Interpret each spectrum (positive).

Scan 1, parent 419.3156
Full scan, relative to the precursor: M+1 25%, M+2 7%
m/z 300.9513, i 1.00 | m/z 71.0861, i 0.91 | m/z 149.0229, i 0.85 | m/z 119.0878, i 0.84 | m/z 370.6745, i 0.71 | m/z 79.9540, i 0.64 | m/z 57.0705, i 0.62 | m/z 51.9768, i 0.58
Ion C26H43O4+, likely [M+H]+ of C26H42O4; structure open. Much of the strong signal is not assigned to this ion. Retention time: 28 s. CE 40.

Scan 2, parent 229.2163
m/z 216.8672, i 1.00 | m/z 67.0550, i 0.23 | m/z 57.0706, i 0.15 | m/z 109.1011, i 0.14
Composition C14H29O2+; not identified further. Much of the strong signal is not assigned to this ion. The spectrum may be mixed. Retention time: 30 s. CE 40.

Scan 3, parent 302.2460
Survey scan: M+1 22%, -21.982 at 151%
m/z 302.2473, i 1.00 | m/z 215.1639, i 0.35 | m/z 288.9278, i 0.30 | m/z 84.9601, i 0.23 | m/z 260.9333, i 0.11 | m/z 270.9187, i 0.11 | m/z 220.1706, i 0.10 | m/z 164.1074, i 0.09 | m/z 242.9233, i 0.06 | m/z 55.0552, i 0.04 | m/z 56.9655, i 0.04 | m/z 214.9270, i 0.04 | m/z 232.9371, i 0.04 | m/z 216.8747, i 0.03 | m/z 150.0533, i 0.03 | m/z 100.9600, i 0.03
Ion formula probably C18H33NNaO+. This ion alone may not settle the call. Retention time: 32 s. CE 40.

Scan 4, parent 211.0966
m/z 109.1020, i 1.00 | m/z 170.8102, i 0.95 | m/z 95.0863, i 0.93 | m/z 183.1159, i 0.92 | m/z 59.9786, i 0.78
Ion formula probably C11H15O4+. The spectrum may be mixed. Retention time: 30 s. CE 40.

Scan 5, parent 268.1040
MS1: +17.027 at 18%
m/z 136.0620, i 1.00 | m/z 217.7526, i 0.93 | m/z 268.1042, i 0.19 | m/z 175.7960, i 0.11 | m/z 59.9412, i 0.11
Ion formula probably C10H14N5O4+. Retention time: 29 s. CE 40.

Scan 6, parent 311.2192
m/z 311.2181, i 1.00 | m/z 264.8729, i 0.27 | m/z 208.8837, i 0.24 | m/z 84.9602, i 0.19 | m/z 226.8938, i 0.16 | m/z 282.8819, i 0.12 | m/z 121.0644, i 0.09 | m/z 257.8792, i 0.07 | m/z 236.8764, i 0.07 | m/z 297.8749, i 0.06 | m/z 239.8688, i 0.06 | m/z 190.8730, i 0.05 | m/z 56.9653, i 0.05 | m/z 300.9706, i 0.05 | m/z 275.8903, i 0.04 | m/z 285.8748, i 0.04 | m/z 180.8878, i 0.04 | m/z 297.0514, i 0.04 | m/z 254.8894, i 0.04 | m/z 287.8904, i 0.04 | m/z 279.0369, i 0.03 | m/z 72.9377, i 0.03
No annotation. The spectrum may be mixed. Retention time: 32 s. CE 40.

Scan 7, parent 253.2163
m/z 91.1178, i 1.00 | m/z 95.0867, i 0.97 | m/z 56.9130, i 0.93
Ion formula probably C16H29O2+. The spectrum may be mixed. Retention time: 30 s. CE 40.

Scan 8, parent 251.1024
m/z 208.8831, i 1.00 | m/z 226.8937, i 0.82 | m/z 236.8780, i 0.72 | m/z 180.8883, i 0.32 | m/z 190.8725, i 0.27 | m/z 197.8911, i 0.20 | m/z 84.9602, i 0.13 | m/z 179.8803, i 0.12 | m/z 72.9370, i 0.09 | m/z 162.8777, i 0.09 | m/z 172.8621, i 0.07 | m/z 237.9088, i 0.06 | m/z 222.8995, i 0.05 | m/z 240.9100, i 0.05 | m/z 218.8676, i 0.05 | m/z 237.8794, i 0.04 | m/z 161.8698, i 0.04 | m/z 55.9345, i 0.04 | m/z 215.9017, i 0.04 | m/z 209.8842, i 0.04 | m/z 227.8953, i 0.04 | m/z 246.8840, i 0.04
Ion formula probably C12H15N2O4+. This ion alone may not settle the call. Much of the strong signal is not assigned to this ion. Retention time: 31 s. CE 40.

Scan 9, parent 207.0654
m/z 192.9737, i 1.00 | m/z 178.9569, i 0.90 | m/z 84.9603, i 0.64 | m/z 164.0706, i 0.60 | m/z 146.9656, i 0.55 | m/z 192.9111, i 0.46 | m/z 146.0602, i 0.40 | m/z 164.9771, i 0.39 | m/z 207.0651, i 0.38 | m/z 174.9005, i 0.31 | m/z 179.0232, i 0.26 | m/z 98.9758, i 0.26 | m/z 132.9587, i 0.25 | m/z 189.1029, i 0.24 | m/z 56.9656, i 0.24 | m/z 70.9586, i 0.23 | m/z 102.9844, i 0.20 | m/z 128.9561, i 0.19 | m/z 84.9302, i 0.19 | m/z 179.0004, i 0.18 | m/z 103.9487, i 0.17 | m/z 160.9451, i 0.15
Ion formula probably C11H11O4+. The call may need more than this one scan. Much of the strong signal is not assigned to this ion. The spectrum may be mixed. Retention time: 31 s. CE 40.

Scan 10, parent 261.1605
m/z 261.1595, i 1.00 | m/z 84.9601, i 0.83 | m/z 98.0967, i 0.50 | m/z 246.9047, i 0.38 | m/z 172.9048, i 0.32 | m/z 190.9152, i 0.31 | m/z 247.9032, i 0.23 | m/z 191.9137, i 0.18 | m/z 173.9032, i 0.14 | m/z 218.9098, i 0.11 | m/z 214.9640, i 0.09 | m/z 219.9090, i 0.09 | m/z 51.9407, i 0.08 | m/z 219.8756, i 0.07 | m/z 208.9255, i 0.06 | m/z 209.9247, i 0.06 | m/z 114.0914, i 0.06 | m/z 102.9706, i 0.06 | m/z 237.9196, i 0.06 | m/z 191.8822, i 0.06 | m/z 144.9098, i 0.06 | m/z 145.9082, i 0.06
Likely inorganic or metal-containing ion. The spectrum may be mixed. Retention time: 31 s. CE 40.

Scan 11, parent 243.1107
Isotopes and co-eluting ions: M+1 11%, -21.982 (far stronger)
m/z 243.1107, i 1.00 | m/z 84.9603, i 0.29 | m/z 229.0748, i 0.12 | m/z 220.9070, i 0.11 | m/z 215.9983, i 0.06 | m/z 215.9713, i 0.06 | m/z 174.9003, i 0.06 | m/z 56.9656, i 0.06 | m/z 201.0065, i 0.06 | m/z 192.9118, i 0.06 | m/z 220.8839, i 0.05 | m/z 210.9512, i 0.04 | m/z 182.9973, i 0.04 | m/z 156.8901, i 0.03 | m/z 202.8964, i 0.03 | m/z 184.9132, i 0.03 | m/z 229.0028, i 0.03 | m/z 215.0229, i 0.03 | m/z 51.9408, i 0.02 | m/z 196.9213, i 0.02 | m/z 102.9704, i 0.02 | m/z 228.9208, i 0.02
Composition C12H16N2NaO2+; not identified further. This ion alone may not settle the call. Retention time: 32 s. CE 40.

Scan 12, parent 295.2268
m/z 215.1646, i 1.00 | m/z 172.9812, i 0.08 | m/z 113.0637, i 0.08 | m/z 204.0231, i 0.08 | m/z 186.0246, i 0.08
Ion formula probably C18H31O3+. The spectrum may be mixed. Retention time: 29 s. CE 40.
Annotated peaks: 215.1646 C12H23O3+ (C6H8 lost)

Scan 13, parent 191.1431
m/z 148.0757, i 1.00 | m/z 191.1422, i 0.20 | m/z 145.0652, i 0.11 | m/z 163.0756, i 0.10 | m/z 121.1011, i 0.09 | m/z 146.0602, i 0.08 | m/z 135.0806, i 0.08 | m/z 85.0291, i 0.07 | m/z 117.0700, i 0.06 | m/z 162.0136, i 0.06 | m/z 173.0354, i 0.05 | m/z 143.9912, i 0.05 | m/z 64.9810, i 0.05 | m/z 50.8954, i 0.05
Ion formula probably C13H19O+. This ion alone may not settle the call. The spectrum may be mixed. Retention time: 29 s. CE 40.

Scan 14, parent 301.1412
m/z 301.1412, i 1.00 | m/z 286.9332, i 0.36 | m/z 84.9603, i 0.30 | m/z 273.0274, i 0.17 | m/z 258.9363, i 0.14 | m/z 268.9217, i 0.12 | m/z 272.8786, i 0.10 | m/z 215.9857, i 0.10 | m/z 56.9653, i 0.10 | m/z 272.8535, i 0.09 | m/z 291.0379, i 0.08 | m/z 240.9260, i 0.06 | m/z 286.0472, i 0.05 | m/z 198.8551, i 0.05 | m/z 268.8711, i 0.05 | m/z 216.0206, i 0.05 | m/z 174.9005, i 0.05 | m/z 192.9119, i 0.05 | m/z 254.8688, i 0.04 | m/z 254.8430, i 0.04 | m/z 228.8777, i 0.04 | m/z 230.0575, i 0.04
Composition C16H22NaO4+; not identified further. This ion alone may not settle the call. The spectrum may be mixed. Retention time: 32 s. CE 40.

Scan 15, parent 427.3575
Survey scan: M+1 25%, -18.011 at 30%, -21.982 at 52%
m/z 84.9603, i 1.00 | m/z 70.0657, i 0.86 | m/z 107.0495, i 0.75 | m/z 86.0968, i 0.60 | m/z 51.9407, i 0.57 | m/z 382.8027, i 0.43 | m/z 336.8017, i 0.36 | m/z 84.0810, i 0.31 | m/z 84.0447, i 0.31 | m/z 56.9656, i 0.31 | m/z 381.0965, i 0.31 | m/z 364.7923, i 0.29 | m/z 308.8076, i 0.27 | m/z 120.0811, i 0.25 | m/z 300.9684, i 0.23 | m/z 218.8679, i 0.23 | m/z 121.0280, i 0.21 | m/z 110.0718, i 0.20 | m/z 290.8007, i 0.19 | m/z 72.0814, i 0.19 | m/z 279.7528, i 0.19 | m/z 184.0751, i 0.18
Small ions: 120.0811 C8H10N+, 107.0495 C7H7O+, 86.0968 C5H12N+, 84.0810 C5H10N+, 84.0447 C4H6NO+, 72.0814 C4H10N+, 70.0657 C4H8N+. Retention time: 31 s. CE 40.

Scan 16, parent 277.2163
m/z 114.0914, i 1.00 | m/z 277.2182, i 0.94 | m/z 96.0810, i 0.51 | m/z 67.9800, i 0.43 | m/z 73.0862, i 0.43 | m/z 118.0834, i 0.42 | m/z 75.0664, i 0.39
Ion formula probably C18H29O2+. This ion alone may not settle the call. The spectrum may be mixed. Retention time: 28 s. CE 40.

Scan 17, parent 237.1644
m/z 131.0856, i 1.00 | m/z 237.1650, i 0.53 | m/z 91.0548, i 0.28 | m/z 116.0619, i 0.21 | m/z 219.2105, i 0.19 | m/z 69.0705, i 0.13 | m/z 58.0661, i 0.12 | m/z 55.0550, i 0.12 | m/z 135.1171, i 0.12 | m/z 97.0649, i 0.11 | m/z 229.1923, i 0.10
Small ions: 131.0856 C10H11+, 91.0548 C7H7+, 55.0550 C4H7+. The spectrum may be mixed. Retention time: 28 s. CE 40.

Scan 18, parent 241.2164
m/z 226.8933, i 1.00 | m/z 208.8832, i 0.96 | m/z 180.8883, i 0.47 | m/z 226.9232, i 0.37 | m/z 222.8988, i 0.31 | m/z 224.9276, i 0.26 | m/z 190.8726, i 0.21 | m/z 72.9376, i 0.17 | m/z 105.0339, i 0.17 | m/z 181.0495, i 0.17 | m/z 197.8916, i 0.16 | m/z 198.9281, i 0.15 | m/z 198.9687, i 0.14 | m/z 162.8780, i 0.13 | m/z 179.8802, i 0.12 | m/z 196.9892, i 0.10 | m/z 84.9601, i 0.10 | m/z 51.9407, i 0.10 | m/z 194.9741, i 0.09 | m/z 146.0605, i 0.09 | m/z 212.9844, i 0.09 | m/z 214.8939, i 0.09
Ion formula probably C15H29O2+. Much of the strong signal is not assigned to this ion. The spectrum may be mixed. Retention time: 31 s. CE 40.

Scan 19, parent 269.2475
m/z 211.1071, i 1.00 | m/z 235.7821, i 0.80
Ion formula probably C17H33O2+. A better scan would help confirm this. The spectrum may be mixed. Retention time: 30 s. CE 40.

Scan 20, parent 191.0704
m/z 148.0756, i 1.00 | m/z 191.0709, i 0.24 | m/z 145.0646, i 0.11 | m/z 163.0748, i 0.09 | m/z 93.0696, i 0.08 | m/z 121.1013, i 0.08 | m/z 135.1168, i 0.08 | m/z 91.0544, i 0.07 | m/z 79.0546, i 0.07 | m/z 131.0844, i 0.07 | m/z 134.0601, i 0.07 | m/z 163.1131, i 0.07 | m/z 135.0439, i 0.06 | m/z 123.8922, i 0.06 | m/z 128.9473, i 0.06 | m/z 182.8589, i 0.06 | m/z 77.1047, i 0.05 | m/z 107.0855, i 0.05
Ion formula probably C11H11O3+. This ion alone may not settle the call. The spectrum may be mixed. Retention time: 30 s. CE 40.

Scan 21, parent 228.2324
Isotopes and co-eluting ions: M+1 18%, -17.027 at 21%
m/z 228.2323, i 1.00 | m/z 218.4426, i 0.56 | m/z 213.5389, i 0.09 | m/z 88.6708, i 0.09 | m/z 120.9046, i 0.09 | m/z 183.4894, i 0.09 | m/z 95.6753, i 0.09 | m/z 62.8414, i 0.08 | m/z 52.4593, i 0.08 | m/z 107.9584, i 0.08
Ion formula probably C14H30NO+. A better scan would help confirm this. Retention time: 28 s. CE 40.

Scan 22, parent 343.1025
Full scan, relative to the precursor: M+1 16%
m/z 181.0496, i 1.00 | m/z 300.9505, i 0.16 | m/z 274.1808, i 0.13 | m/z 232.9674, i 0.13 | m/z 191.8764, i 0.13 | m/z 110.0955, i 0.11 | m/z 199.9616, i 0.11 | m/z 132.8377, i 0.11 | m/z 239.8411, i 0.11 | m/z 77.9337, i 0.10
Ion formula probably C15H19O9+. Retention time: 28 s. CE 40.
Annotated peaks: 181.0496 C9H9O4+ (C6H10O5 lost)

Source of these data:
Organism or sample type: Triticum aestivum
Mass spectrometer: Thermo Q Exactive HF-X Orbitrap
Sample metadata: method: positive polarity, C18; material: grain; extract: 80% methanol; strain: Zhoumai 22; chromatography: Reversed phase; Thermo Hypersil GOLD C18 (100 x 2.1mm, 1.9um); cultivar: ZM22
Project: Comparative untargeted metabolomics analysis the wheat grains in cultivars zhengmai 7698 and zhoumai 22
